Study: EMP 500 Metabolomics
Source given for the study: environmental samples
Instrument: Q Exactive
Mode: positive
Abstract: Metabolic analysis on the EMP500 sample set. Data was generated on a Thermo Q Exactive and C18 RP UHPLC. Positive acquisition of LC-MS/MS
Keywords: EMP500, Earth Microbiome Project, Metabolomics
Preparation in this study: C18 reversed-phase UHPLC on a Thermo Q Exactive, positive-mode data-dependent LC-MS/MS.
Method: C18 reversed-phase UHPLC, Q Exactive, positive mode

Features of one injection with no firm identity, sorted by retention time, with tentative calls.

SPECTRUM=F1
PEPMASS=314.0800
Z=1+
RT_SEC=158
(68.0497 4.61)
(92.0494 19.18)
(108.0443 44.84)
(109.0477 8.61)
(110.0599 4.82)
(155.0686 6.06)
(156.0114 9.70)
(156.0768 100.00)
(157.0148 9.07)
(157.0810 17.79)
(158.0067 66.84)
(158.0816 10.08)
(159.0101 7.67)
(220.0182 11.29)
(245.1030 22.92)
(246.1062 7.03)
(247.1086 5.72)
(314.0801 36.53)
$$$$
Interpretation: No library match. Ranked ion formulas (unconfirmed): C12H16N3O5S+ (score 0.53, explains 81%). The first would be C12H15N3O5S as [M+H]+. If C12H16N3O5S+: main product ions: 220.0182 C9H6N3O2S+, 158.0816 C7H12NO3+, 156.0768 C6H10N3O2+, 156.0114 C6H6NO2S+, 110.0599 C6H8NO+, 108.0443 C6H6NO+, 92.0494 C6H6N+, 68.0497 C4H6N+.

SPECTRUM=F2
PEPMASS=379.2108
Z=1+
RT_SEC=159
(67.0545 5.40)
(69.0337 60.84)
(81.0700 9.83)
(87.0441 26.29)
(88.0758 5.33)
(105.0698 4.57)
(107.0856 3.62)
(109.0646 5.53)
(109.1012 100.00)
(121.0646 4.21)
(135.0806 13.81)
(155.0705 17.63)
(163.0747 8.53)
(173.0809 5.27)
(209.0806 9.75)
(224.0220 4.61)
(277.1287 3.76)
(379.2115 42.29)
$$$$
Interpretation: Tentative composition C21H31O6+.
Peak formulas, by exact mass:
379.2115 C21H31O6+ precursor
209.0806 C11H13O4+
173.0809 C8H13O4+
163.0747 C10H11O2+
155.0705 C8H11O3+
135.0806 C9H11O+
121.0646 C8H9O+
109.1012 C8H13+
109.0646 C7H9O+
105.0698 C8H9+
87.0441 C4H7O2+
81.0700 C6H9+
69.0337 C4H5O+
67.0545 C5H7+

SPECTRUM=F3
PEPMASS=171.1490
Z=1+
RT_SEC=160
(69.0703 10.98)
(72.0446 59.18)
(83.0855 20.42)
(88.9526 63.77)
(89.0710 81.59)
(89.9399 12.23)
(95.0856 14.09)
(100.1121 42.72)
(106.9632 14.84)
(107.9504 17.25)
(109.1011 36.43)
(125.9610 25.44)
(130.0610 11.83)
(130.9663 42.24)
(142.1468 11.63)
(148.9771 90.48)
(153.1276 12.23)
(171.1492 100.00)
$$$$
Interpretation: C9H19N2O+; most likely C9H18N2O as [M+H]+. No structure assigned.
Peak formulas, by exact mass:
171.1492 C9H19N2O+ precursor
109.1011 C8H13+
100.1121 C6H14N+
95.0856 C7H11+
89.0710 C3H9N2O+
83.0855 C6H11+
72.0446 C3H6NO+
69.0703 C5H9+
Possible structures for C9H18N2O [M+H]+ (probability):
3-Cyclohexyl-1,1-dimethylurea, CN(C)C(=O)NC1CCCCC1 0.32
1-Cyclohexyl-3-ethylurea, CCNC(=O)NC1CCCCC1 0.04
none of these 0.64

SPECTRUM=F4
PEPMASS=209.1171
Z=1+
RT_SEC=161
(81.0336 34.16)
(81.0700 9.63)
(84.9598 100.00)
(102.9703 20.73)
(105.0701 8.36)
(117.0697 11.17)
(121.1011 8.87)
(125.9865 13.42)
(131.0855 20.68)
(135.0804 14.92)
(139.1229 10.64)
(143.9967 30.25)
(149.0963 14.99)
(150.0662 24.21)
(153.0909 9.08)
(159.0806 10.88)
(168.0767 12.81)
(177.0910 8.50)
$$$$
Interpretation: Tentative composition C12H17O3+.

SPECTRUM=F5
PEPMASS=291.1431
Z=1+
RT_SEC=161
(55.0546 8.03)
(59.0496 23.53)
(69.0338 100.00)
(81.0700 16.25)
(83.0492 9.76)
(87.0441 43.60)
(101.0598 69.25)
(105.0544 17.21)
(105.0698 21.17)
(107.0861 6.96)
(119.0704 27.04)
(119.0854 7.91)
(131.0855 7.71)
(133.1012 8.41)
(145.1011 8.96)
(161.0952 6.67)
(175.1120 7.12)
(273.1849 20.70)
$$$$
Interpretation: C13H23O7+; most likely C13H22O7 as [M+H]+. No structure assigned.
Peak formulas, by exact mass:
175.1120 C12H15O+
161.0952 C11H13O+
145.1011 C11H13+
133.1012 C10H13+
131.0855 C10H11+
119.0854 C9H11+
119.0704 C5H11O3+
107.0861 C8H11+
105.0698 C8H9+
105.0544 C4H9O3+
101.0598 C5H9O2+
87.0441 C4H7O2+
83.0492 C5H7O+
81.0700 C6H9+
69.0338 C4H5O+
59.0496 C3H7O+
55.0546 C4H7+
Possible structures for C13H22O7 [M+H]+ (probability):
COC(=O)CC(C)OC(=O)CC(C)OC(=O)CC(C)O 0.53
3-[3-(4-hydroxybutanoyloxy)pentanoyloxy]butanoic acid, CCC(CC(=O)OC(C)CC(=O)O)OC(=O)CCCO 0.04
none of these 0.43

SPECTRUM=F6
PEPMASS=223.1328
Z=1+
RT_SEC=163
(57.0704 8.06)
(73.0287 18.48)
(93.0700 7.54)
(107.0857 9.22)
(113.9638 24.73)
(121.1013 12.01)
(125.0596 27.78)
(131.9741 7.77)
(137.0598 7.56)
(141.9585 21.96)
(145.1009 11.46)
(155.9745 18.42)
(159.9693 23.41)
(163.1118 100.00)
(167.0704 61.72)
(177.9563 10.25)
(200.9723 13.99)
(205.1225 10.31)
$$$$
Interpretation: C13H19O3+; most likely C13H18O3 as [M+H]+. No structure assigned.
Peak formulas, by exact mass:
205.1225 C13H17O2+
167.0704 C9H11O3+
163.1118 C11H15O+
145.1009 C11H13+
137.0598 C8H9O2+
125.0596 C7H9O2+
121.1013 C9H13+
107.0857 C8H11+
93.0700 C7H9+
73.0287 C3H5O2+
57.0704 C4H9+

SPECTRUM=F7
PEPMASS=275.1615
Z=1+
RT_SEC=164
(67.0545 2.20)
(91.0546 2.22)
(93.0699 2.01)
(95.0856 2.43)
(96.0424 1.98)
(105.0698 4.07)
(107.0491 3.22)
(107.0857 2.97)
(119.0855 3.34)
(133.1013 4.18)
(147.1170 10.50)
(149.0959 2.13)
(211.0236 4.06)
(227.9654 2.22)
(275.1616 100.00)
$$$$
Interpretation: Tentative composition C15H24NaO3+.
Peak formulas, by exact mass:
275.1616 C15H24NaO3+ precursor
149.0959 C10H13O+
147.1170 C11H15+
133.1013 C10H13+
119.0855 C9H11+
107.0857 C8H11+
107.0491 C7H7O+
105.0698 C8H9+
95.0856 C7H11+
93.0699 C7H9+
91.0546 C7H7+
67.0545 C5H7+

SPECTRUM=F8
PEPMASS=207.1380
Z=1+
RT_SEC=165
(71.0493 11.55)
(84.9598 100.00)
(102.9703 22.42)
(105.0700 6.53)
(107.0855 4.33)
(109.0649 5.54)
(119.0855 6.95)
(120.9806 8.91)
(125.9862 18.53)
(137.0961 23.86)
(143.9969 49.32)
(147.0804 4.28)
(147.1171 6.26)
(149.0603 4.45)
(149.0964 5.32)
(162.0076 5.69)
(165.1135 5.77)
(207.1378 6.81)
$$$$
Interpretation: C13H19O2+; most likely C13H18O2 as [M+H]+. No structure assigned. Some main peaks are unassigned, so the spectrum may be mixed.

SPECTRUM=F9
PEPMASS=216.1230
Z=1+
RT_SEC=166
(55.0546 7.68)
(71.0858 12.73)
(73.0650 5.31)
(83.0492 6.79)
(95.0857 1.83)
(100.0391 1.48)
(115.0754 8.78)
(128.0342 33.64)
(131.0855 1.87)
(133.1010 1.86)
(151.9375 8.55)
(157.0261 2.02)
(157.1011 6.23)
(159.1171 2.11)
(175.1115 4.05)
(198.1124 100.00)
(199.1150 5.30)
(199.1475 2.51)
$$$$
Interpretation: C10H18NO4+; most likely C10H17NO4 as [M+H]+. No structure assigned.
Peak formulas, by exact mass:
198.1124 C10H16NO3+
128.0342 C5H6NO3+
115.0754 C6H11O2+
83.0492 C5H7O+
73.0650 C4H9O+
71.0858 C5H11+
55.0546 C4H7+

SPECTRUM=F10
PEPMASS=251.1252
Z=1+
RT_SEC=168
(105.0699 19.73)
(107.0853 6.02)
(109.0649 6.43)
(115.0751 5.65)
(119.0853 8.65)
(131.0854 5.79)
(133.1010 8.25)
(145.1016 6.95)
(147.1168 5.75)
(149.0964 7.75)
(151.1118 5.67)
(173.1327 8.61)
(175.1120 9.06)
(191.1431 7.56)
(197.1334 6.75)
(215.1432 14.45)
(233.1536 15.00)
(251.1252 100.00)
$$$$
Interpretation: C12H20NaO4+; most likely C12H20O4 as [M+Na]+. No structure assigned.
Peak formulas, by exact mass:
251.1252 C12H20NaO4+ precursor
175.1120 C12H15O+
151.1118 C10H15O+
149.0964 C10H13O+
147.1168 C11H15+
145.1016 C11H13+
133.1010 C10H13+
131.0854 C10H11+
119.0853 C9H11+
115.0751 C6H11O2+
109.0649 C7H9O+
107.0853 C8H11+
105.0699 C8H9+

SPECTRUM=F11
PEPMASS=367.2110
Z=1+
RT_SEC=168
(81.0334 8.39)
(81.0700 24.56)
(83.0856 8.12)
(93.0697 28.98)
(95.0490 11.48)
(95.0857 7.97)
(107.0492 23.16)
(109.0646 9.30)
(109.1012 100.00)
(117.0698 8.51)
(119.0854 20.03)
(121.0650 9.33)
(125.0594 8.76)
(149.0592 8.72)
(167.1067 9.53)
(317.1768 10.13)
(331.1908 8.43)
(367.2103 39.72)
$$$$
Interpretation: C20H31O6+; most likely C20H30O6 as [M+H]+. No structure assigned.
Peak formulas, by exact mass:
367.2103 C20H31O6+ precursor
331.1908 C20H27O4+
167.1067 C10H15O2+
149.0592 C9H9O2+
125.0594 C7H9O2+
121.0650 C8H9O+
119.0854 C9H11+
117.0698 C9H9+
109.1012 C8H13+
109.0646 C7H9O+
107.0492 C7H7O+
95.0857 C7H11+
95.0490 C6H7O+
93.0697 C7H9+
83.0856 C6H11+
81.0700 C6H9+
81.0334 C5H5O+

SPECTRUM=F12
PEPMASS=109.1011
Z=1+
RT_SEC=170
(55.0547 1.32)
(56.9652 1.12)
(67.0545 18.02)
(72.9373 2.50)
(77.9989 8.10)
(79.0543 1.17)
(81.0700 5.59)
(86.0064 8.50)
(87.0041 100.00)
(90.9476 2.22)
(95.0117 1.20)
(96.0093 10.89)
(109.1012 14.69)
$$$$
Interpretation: The ion is C8H13+. This scan alone may not settle the call. Some main peaks are unassigned, so the spectrum may be mixed.

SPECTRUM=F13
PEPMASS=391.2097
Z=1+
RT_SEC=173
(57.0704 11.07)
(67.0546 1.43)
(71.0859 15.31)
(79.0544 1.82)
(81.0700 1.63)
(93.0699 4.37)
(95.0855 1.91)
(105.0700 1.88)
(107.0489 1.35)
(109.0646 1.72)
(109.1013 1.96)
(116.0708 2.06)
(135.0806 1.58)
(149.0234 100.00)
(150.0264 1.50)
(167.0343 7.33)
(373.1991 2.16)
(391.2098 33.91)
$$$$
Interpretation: Tentative composition C20H32NaO6+.
Peak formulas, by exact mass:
391.2098 C20H32NaO6+ precursor
167.0343 C8H7O4+
149.0234 C8H5O3+
93.0699 C7H9+
71.0859 C5H11+
57.0704 C4H9+

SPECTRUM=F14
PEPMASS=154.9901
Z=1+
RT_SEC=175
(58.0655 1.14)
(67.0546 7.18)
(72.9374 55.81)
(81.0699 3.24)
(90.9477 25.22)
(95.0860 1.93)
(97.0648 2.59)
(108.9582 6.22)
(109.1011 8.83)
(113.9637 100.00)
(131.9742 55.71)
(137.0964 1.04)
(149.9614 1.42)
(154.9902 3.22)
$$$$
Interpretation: Likely inorganic or metal-containing ion.

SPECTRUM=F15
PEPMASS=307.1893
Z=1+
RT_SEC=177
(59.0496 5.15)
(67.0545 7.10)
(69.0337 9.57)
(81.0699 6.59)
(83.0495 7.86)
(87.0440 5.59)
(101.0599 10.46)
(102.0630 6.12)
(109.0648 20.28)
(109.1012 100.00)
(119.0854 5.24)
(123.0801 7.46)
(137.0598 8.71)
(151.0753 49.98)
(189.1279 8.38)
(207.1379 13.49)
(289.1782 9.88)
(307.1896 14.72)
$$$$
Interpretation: Tentative composition C18H27O4+.
Peak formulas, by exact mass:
307.1896 C18H27O4+ precursor
207.1379 C13H19O2+
189.1279 C13H17O+
151.0753 C9H11O2+
137.0598 C8H9O2+
123.0801 C8H11O+
119.0854 C9H11+
109.1012 C8H13+
109.0648 C7H9O+
101.0599 C5H9O2+
87.0440 C4H7O2+
83.0495 C5H7O+
81.0699 C6H9+
69.0337 C4H5O+
67.0545 C5H7+
59.0496 C3H7O+

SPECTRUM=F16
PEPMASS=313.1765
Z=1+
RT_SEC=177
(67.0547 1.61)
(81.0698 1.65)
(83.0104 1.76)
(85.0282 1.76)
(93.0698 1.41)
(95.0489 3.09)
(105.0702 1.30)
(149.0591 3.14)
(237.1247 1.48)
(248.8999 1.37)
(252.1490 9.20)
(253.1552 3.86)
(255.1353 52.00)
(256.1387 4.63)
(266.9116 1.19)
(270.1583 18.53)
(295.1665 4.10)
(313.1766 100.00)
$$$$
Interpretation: Tentative composition C18H26NaO3+.
Peak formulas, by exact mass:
313.1766 C18H26NaO3+ precursor
295.1665 C18H24NaO2+
270.1583 C16H23NaO2+•
255.1353 C15H20NaO2+
252.1490 C16H21NaO+•
149.0591 C9H9O2+
95.0489 C6H7O+

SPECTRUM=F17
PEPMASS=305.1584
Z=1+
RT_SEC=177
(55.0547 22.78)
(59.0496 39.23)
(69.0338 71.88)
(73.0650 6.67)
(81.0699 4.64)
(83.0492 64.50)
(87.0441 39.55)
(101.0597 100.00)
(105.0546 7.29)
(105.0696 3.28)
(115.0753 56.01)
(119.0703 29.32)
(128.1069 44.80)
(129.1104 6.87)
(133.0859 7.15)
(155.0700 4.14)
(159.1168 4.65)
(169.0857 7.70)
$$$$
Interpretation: C14H25O7+; most likely C14H24O7 as [M+H]+. No structure assigned.
Peak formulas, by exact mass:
169.0857 C9H13O3+
159.1168 C12H15+
155.0700 C8H11O3+
133.0859 C6H13O3+
119.0703 C5H11O3+
115.0753 C6H11O2+
105.0546 C4H9O3+
101.0597 C5H9O2+
87.0441 C4H7O2+
83.0492 C5H7O+
81.0699 C6H9+
73.0650 C4H9O+
69.0338 C4H5O+
59.0496 C3H7O+
55.0547 C4H7+

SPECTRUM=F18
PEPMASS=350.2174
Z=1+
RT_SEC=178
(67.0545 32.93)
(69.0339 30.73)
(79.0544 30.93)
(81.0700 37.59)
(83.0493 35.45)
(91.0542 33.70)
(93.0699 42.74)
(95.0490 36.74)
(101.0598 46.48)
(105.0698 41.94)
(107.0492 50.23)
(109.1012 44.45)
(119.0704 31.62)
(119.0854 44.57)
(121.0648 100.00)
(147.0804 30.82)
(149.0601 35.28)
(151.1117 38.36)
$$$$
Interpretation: C16H32NO7+; most likely C16H28O7 as [M+NH4]+. No structure assigned. This scan alone may not settle the call.
Peak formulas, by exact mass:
151.1117 C10H15O+
149.0601 C9H9O2+
147.0804 C10H11O+
121.0648 C8H9O+
119.0854 C9H11+
119.0704 C5H11O3+
109.1012 C8H13+
107.0492 C7H7O+
105.0698 C8H9+
101.0598 C5H9O2+
95.0490 C6H7O+
93.0699 C7H9+
91.0542 C7H7+
83.0493 C5H7O+
81.0700 C6H9+
79.0544 C6H7+
69.0339 C4H5O+
67.0545 C5H7+

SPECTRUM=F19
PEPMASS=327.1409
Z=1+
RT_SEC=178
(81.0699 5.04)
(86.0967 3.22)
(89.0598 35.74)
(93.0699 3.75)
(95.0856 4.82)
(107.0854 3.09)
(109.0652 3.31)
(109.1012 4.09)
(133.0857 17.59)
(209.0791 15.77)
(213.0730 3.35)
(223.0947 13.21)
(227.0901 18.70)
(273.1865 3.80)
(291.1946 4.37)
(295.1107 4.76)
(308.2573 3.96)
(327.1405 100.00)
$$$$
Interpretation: Tentative composition C14H24NaO7+.
Peak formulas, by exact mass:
327.1405 C14H24NaO7+ precursor
227.0901 C9H16NaO5+
223.0947 C10H16NaO4+
213.0730 C8H14NaO5+
209.0791 C9H14NaO4+
133.0857 C6H13O3+
109.1012 C8H13+
109.0652 C7H9O+
107.0854 C8H11+
95.0856 C7H11+
93.0699 C7H9+
89.0598 C4H9O2+
81.0699 C6H9+

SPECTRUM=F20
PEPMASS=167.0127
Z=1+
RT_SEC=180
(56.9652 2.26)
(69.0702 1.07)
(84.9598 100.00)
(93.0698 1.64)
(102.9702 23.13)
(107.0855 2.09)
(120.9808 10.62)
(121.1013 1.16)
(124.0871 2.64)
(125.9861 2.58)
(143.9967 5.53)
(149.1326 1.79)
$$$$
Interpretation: Likely inorganic or metal-containing ion.

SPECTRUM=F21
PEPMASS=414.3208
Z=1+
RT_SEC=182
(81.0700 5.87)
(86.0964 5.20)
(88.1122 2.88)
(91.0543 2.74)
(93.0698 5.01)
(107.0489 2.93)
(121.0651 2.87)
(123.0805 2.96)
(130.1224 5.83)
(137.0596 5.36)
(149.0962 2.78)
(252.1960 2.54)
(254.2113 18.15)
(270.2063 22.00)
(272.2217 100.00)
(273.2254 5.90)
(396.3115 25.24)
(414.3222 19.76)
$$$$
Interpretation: Tentative composition C23H44NO5+. This scan alone may not settle the call.
Peak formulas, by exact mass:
414.3222 C23H44NO5+ precursor
396.3115 C23H42NO4+
272.2217 C15H30NO3+
270.2063 C15H28NO3+
254.2113 C15H28NO2+
137.0596 C8H9O2+
130.1224 C7H16NO+
93.0698 C7H9+
86.0964 C5H12N+
81.0700 C6H9+

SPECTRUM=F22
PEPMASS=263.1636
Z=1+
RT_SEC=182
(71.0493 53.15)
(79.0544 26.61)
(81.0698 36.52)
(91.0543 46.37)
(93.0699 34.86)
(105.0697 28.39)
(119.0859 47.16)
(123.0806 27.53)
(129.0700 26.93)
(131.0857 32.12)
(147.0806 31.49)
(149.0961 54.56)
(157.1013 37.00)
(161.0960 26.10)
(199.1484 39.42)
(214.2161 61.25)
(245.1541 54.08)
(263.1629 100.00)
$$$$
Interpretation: The ion is C16H23O3+.
Peak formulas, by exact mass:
263.1629 C16H23O3+ precursor
245.1541 C16H21O2+
199.1484 C15H19+
161.0960 C11H13O+
157.1013 C12H13+
149.0961 C10H13O+
147.0806 C10H11O+
131.0857 C10H11+
129.0700 C10H9+
123.0806 C8H11O+
119.0859 C9H11+
105.0697 C8H9+
93.0699 C7H9+
91.0543 C7H7+
81.0698 C6H9+
79.0544 C6H7+
71.0493 C4H7O+

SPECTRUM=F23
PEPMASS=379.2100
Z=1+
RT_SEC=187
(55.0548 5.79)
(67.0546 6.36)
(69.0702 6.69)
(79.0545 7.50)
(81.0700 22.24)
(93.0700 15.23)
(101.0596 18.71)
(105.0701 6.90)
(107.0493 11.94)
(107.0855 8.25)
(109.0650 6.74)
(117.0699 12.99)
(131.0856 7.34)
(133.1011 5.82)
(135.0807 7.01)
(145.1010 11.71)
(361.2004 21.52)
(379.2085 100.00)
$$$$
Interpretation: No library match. No formula scored well. Mass differences fit H2O to 361.2004. Low-mass fragments fit 145.1010 C11H13+, 135.0807 C9H11O+, 133.1011 C10H13+, 131.0856 C10H11+, 117.0699 C9H9+, 109.0650 C7H9O+, 107.0855 C8H11+, 107.0493 C7H7O+, 105.0701 C8H9+, 93.0700 C7H9+, 81.0700 C6H9+, 79.0545 C6H7+, 69.0702 C5H9+, 67.0546 C5H7+, 55.0548 C4H7+.

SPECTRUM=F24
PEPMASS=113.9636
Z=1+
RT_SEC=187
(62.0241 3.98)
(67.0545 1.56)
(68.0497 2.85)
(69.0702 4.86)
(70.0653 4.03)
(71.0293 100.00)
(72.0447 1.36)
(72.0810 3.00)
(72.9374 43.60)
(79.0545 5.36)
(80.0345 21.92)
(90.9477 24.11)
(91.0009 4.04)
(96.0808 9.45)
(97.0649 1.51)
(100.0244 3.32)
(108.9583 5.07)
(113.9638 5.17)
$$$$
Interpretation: Reads as iron adduct ion (FeC2H4NO+). This scan alone may not settle the call.

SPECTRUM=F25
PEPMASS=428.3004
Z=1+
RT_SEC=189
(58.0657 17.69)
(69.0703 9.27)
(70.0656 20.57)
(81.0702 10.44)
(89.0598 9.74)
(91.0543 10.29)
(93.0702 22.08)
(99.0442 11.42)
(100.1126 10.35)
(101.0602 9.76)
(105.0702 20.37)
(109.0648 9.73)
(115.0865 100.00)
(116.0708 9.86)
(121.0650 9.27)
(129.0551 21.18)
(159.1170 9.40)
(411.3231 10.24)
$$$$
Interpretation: Tentative composition C23H42NO6+.
Peak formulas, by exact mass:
159.1170 C12H15+
129.0551 C6H9O3+
121.0650 C8H9O+
109.0648 C7H9O+
105.0702 C8H9+
101.0602 C5H9O2+
99.0442 C5H7O2+
93.0702 C7H9+
91.0543 C7H7+
81.0702 C6H9+
69.0703 C5H9+
